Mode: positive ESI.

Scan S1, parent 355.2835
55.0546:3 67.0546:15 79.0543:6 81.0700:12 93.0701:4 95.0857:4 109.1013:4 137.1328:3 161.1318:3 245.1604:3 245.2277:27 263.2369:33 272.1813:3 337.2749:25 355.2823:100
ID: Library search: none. No formula scored well. Small ions: 137.1328 C10H17+, 109.1013 C8H13+, 95.0857 C7H11+, 93.0701 C7H9+, 81.0700 C6H9+, 79.0543 C6H7+, 67.0546 C5H7+, 55.0546 C4H7+. Retention time: 19.5 min.

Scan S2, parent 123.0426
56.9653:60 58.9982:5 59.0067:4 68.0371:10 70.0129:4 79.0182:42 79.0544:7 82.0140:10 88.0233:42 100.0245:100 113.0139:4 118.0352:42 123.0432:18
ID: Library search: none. No formula scored well. Small ions: 79.0544 C6H7+, 79.0182 C5H3O+. Retention time: 6.9 min.

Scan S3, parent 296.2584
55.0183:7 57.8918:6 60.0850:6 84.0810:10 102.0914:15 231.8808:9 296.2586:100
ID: Ion formula probably C18H34NO2+. Retention time: 18.8 min.
Fragment ions: m/z 55.0183 C3H3O+; m/z 84.0810 C5H10N+; m/z 102.0914 C5H12NO+; m/z 296.2586 precursor

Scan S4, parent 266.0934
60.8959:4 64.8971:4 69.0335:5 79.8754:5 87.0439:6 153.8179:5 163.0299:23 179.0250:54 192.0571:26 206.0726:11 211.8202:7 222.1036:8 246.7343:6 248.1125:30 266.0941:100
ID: Tentatively S-methyl-ergothioneine, CSc1ncc(CC(C(=O)[O-])[N+](C)(C)C)[nH]1 (C10H17N3O2S, [M+Na]+). Class: Carboxylic acids and derivatives. Another ion of the same compound would help confirm this. Retention time: 1.5 min.
Fragment ions: m/z 69.0335 C4H5O+; m/z 87.0439 C4H7O2+; m/z 163.0299 C6H8N2NaS+; m/z 179.0250 C6H8N2NaOS+ (C4H9NO lost); m/z 192.0571 C7H11N3NaS+ (C3H6O2 lost); m/z 206.0726 C8H13N3NaS+ (C2H4O2 lost); m/z 222.1036 C9H17N3NaS+ (CO2 lost); m/z 266.0941 precursor

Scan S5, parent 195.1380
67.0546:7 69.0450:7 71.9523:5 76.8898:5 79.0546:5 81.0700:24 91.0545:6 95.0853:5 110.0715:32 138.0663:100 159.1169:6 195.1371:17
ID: Ion formula probably C12H19O2+. The call may need more than this one scan. Retention time: 16.4 min.

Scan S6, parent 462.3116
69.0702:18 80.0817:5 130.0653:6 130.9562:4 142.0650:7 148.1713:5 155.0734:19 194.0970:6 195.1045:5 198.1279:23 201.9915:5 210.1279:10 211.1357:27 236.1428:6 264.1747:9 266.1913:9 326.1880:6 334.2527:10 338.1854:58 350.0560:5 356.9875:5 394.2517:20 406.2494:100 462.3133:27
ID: [M+H]+ of C29H39N3O2, probably echinulin, C=CC(C)(C)c1[nH]c2c(CC=C(C)C)cc(CC=C(C)C)cc2c1CC1N=C(O)C(C)N=C1O. Retention time: 18.5 min.
Structure candidates for C29H39N3O2 [M+H]+, most likely first: 88% echinulin, C=CC(C)(C)c1[nH]c2c(CC=C(C)C)cc(CC=C(C)C)cc2c1CC1N=C(O)C(C)N=C1O; 12% not listed
Fragment ions: m/z 69.0702 C5H9+; m/z 130.0653 C9H8N+ indolylmethyl (quinolinium); m/z 142.0650 C10H8N+; m/z 155.0734 C11H9N+•; m/z 194.0970 C14H12N+; m/z 198.1279 C14H16N+; m/z 210.1279 C15H16N+; m/z 211.1357 C15H17N+•; m/z 236.1428 C17H18N+; m/z 264.1747 C19H22N+; m/z 266.1913 C19H24N+; m/z 334.2527 C24H32N+; m/z 406.2494 C25H32N3O2+ (C4H8 lost); m/z 462.3133 precursor

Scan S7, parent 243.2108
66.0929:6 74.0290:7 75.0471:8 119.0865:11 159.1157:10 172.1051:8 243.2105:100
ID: Composition C18H27+; not identified further. A better scan would help confirm this. Retention time: 18.0 min.

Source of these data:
Species: Camellia sinensis
Mass spectrometer: Thermo Q-Exactive Focus
Run details: material: dark tea leaves; factory: Hunan Baishaxi Tea Factory Co. Ltd; time: 3 years storage; treatment: Dark brick tea
Dataset: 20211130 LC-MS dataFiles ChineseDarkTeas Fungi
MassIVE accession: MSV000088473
